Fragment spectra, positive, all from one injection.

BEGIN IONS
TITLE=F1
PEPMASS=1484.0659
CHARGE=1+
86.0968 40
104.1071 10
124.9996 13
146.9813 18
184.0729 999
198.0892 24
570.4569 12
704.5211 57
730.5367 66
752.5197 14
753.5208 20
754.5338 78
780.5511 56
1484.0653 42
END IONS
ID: Best ion formula, uncertain: C82H153N2O16P2+. RT = 8.3 min Collision energy 25.
Assigned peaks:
- 86.0968 = C5H12N+
- 184.0729 = C5H15NO4P+
- 1484.0653 = C82H153N2O16P2+ (precursor)

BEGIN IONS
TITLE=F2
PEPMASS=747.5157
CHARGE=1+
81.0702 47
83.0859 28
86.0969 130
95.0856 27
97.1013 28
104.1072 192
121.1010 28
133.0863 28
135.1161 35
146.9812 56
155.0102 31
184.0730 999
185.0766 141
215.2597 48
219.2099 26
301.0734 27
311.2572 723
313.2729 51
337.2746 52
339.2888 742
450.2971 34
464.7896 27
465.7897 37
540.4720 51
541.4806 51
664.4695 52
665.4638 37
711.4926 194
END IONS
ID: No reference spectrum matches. Formula: undetermined. Small ions: 104.1072 C5H14NO+, 86.0969 C5H12N+. RT = 8.0 min Collision energy 25.

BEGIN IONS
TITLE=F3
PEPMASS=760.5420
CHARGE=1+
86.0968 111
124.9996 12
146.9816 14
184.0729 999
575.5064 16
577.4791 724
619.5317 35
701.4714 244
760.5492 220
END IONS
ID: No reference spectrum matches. Formula: undetermined. Small ions: 86.0968 C5H12N+. The spectrum may be mixed. RT = 8.2 min Collision energy 25.

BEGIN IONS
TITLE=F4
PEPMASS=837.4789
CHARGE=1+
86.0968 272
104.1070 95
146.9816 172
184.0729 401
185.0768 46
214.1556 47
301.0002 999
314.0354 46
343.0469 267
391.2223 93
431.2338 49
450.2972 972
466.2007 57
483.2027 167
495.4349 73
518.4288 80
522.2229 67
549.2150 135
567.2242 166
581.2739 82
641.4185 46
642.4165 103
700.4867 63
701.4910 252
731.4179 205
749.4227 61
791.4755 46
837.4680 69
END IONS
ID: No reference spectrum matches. Formula: undetermined. Small ions: 104.1070 C5H14NO+, 86.0968 C5H12N+. RT = 7.9 min Collision energy 25.

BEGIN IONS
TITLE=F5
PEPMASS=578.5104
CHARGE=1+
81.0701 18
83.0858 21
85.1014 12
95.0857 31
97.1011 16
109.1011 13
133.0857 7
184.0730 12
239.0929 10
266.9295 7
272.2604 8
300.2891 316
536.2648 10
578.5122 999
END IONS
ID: Best ion formula, uncertain: C34H69NNaO4+. Another ion of the same compound would help confirm this. RT = 7.9 min Collision energy 25.
Assigned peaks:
- 81.0701 = C6H9+
- 83.0858 = C6H11+
- 95.0857 = C7H11+
- 97.1011 = C7H13+
- 109.1011 = C8H13+
- 300.2891 = C18H38NO2+
- 578.5122 = C34H69NNaO4+ (precursor)

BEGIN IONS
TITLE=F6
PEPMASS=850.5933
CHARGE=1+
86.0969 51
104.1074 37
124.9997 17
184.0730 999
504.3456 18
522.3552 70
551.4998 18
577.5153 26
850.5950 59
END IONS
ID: Ion C48H85NO9P+, likely [M+H]+ of C48H84NO9P; structure open. RT = 8.2 min Collision energy 25.
Assigned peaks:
- 86.0969 = C5H12N+
- 184.0730 = C5H15NO4P+
- 522.3552 = C26H53NO7P+
- 850.5950 = C48H85NO9P+ (precursor)

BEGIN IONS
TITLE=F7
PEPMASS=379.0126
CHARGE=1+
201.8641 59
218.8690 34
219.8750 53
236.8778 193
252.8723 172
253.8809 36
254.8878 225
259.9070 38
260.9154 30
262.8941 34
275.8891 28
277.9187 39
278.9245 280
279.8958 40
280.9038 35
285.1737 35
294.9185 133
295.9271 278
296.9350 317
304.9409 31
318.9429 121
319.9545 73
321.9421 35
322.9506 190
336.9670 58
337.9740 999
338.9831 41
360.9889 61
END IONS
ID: Likely inorganic or metal-containing ion. RT = 7.9 min Collision energy 25.

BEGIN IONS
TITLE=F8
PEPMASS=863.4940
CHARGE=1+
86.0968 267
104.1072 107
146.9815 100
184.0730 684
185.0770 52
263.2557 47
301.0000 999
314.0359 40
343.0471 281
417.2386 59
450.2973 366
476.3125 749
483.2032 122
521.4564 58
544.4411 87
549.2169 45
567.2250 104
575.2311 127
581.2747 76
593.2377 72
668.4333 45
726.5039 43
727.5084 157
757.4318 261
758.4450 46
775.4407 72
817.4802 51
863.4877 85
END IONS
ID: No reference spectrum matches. Formula: undetermined. Small ions: 104.1072 C5H14NO+, 86.0968 C5H12N+. RT = 8.1 min Collision energy 25.

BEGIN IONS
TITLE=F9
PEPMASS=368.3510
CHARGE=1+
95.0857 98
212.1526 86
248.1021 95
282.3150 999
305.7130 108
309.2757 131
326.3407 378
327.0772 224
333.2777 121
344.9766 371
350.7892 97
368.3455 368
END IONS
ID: Best ion formula, uncertain: C23H46NO2+. RT = 8.0 min Collision energy 25.

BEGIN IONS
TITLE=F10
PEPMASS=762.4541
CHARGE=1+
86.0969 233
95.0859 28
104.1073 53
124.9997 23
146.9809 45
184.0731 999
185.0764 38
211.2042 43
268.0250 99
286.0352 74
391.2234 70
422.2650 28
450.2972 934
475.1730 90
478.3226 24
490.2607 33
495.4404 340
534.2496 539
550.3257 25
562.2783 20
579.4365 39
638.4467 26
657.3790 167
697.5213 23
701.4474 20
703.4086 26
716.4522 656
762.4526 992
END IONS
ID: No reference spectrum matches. Formula: undetermined. Precursor loses CH2O2 to 716.4522. Small ions: 104.1073 C5H14NO+, 86.0969 C5H12N+. RT = 7.9 min Collision energy 25.

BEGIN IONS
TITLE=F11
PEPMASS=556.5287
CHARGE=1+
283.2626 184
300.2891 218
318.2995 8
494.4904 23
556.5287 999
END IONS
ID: Best ion formula, uncertain: C34H70NO4+. RT = 7.8 min Collision energy 25.
Assigned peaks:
- 283.2626 = C18H35O2+
- 300.2891 = C18H38NO2+
- 556.5287 = C34H70NO4+ (precursor)

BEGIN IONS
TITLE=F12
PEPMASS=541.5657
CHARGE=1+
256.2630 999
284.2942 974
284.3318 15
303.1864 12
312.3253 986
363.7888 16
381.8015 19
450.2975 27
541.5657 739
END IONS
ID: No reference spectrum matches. Candidate ion formulas, none certain: C34H73N2O2+ 0.79. The first would be C34H72N2O2 as [M+H]+. Under C34H73N2O2+: fragments: 312.3253 C20H42NO+, 284.2942 C18H38NO+, 256.2630 C16H34NO+. RT = 7.9 min Collision energy 25.

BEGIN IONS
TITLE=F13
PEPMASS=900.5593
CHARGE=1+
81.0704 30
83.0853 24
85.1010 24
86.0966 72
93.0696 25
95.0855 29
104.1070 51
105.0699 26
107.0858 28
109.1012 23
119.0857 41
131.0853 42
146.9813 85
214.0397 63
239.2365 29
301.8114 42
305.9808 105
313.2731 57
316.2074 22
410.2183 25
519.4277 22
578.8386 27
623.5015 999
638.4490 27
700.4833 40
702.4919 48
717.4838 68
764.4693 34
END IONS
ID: Likely the lipid PI 38:6 (C47H79O13P, [M+NH4]+). Another ion of the same compound would help confirm this. RT = 7.9 min Collision energy 25.
Assigned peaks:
- 119.0857 = C9H11+
- 131.0853 = C10H11+
- 313.2731 = C19H37O3+
- 623.5015 = C34H72O7P+
- 702.4919 = C34H73NO11P+
- 717.4838 = C42H70O7P+

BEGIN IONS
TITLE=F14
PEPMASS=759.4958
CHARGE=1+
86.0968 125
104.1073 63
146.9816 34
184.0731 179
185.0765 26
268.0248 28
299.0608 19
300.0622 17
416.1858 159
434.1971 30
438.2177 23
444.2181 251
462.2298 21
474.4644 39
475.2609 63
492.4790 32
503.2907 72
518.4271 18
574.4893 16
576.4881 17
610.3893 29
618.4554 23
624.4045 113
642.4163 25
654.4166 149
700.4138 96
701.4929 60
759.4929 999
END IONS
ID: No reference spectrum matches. Formula: undetermined. Small ions: 104.1073 C5H14NO+, 86.0968 C5H12N+. RT = 7.9 min Collision energy 25.

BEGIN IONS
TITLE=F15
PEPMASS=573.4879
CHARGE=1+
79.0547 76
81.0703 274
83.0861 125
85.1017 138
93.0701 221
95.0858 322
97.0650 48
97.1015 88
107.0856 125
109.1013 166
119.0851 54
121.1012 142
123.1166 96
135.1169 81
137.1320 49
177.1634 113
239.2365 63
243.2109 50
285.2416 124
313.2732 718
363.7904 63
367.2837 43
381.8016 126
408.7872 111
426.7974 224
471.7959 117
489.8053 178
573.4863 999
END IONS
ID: Best ion formula, uncertain: C37H65O4+. RT = 7.8 min Collision energy 25.
Assigned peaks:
- 79.0547 = C6H7+
- 81.0703 = C6H9+
- 83.0861 = C6H11+
- 85.1017 = C6H13+
- 93.0701 = C7H9+
- 95.0858 = C7H11+
- 97.0650 = C6H9O+
- 97.1015 = C7H13+
- 107.0856 = C8H11+
- 109.1013 = C8H13+
- 119.0851 = C9H11+
- 121.1012 = C9H13+
- 123.1166 = C9H15+
- 135.1169 = C10H15+
- 137.1320 = C10H17+
- 177.1634 = C13H21+
- 239.2365 = C16H31O+
- 243.2109 = C18H27+
- 313.2732 = C19H37O3+
- 367.2837 = C22H39O4+
- 573.4863 = C37H65O4+ (precursor)

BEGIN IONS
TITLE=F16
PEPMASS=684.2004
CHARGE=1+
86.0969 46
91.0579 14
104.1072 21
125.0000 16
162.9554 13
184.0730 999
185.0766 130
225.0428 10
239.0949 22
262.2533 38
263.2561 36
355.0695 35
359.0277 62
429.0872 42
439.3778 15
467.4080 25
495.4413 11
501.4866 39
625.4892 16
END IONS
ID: Likely siloxane background ion. A better scan would help confirm this. The spectrum may be mixed. RT = 8.1 min Collision energy 25.

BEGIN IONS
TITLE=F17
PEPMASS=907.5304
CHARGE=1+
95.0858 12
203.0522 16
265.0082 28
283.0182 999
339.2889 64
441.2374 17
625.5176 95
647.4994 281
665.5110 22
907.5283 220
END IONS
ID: Composition C47H81NaO13P+; not identified further. RT = 8.4 min Collision energy 25.

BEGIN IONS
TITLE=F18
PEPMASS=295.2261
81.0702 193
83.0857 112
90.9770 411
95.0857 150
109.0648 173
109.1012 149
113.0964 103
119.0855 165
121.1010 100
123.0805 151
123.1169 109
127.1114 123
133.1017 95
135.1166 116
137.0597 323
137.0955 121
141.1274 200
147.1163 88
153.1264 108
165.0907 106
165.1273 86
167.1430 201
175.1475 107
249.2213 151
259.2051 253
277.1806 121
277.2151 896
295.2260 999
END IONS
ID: Ion C18H31O3+, likely [M+H]+ of C18H30O3; structure open. RT = 8.1 min Collision energy 25.
Assigned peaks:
- 81.0702 = C6H9+
- 83.0857 = C6H11+
- 95.0857 = C7H11+
- 109.0648 = C7H9O+
- 109.1012 = C8H13+
- 113.0964 = C7H13O+
- 119.0855 = C9H11+
- 121.1010 = C9H13+
- 123.0805 = C8H11O+
- 123.1169 = C9H15+
- 127.1114 = C8H15O+
- 133.1017 = C10H13+
- 135.1166 = C10H15+
- 137.0597 = C8H9O2+
- 137.0955 = C9H13O+
- 141.1274 = C9H17O+
- 147.1163 = C11H15+
- 165.0907 = C10H13O2+
- 165.1273 = C11H17O+
- 167.1430 = C11H19O+
- 175.1475 = C13H19+
- 249.2213 = C17H29O+
- 259.2051 = C18H27O+
- 295.2260 = C18H31O3+ (precursor)

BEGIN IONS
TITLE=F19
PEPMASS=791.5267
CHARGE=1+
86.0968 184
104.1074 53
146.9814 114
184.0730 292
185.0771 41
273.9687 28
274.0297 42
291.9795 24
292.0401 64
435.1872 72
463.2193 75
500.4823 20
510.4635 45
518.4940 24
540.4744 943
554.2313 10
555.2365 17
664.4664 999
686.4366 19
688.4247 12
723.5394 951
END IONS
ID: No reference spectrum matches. Formula: undetermined. Small ions: 104.1074 C5H14NO+, 86.0968 C5H12N+. RT = 8.0 min Collision energy 25.

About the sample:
Species: Homo sapiens
Instrument: ABI Sciex 6600 TripleTOF
Study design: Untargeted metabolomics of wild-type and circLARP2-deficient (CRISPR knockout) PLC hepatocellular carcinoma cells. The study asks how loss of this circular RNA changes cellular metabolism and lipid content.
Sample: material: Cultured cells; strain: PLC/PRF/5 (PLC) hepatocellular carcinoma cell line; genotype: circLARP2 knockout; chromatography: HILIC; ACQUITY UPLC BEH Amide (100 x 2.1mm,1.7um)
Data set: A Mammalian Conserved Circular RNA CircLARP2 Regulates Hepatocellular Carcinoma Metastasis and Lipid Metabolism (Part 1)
